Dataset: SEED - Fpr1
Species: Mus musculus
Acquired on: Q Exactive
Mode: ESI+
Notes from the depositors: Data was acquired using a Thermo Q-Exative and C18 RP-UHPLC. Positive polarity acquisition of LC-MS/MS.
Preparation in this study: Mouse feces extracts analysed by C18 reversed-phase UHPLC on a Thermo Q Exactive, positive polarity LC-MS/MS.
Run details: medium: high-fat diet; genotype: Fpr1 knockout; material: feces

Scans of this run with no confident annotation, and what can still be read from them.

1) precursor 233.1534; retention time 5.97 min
50.939 (5), 70.903 (6), 73.029 (7, C3H5O2+), 87.044 (80, C4H7O2+), 168.946 (7), 172.097 (27), 233.153 (100, C15H21O2+ precursor)
Identity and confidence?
Tentative composition C15H21O2+.

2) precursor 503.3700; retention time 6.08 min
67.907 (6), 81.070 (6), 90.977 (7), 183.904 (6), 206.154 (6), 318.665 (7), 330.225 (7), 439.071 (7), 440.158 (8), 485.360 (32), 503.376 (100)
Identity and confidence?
Losses from the precursor: H2O to 485.360. Small ions: 81.070 C6H9+. Candidate ion formulas, none certain: C26H51N2O7+, score 0.20. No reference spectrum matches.

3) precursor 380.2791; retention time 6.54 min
55.055 (2), 56.050 (6, C3H6N+), 57.070 (5, C4H9+), 67.055 (14, C5H7+), 69.070 (5, C5H9+), 71.086 (2), 79.054 (15, C6H7+), 80.948 (4), 81.070 (17, C6H9+), 82.065 (6, C5H8N+), 83.049 (5, C5H7O+), 83.086 (5, C6H11+), 93.070 (10, C7H9+), 95.086 (17, C7H11+), 97.101 (4), 99.007 (3), 107.086 (5, C8H11+), 107.966 (2), 109.101 (10, C8H13+), 112.999 (12), 116.034 (4, C4H6NO3+), 121.101 (16, C9H13+), 123.117 (3), 135.117 (11, C10H15+), 169.026 (14), 264.268 (100, C18H34N+), 265.249 (17), 293.272 (2), 350.267 (4), 362.268 (29, C22H36NO3+ loss of H2O)
Best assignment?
A weak lead: Cer 22:3;O4, C22H39NO5, [M+H-H2O]+.

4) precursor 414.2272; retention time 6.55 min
80.948 (15), 90.977 (13), 119.085 (100, C9H11+), 135.080 (11, C9H11O+), 149.132 (7, C11H17+), 220.934 (10), 331.960 (7)
Annotation?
C24H32NO5+; most likely C24H28O5 as [M+NH4]+. No structure assigned.

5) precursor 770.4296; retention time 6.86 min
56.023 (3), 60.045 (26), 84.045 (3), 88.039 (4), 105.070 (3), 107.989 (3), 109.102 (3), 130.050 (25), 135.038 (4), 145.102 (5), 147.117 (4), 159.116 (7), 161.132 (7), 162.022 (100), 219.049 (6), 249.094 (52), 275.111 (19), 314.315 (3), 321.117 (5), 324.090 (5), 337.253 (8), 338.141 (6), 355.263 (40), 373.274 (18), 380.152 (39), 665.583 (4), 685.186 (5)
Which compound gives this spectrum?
Small ions: 161.132 C12H17+, 159.116 C12H15+, 145.102 C11H13+, 130.050 C5H8NO3+, 60.045 C2H6NO+. No formula scored well. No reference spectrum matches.

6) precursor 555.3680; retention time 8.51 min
71.064 (3), 73.029 (3), 80.948 (4), 81.070 (11, C6H9+), 87.044 (2), 89.060 (3), 91.054 (2), 95.085 (13, C7H11+), 97.101 (3), 107.085 (4), 109.101 (5, C8H13+), 121.101 (6, C9H13+), 133.101 (4), 177.163 (3), 181.084 (4), 184.889 (4), 197.081 (100, C10H13O4+), 198.084 (3), 237.112 (4, C13H17O4+), 350.943 (3), 374.991 (3), 428.810 (3), 447.346 (3), 489.929 (3)
Best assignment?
Tentative composition C34H51O6+.
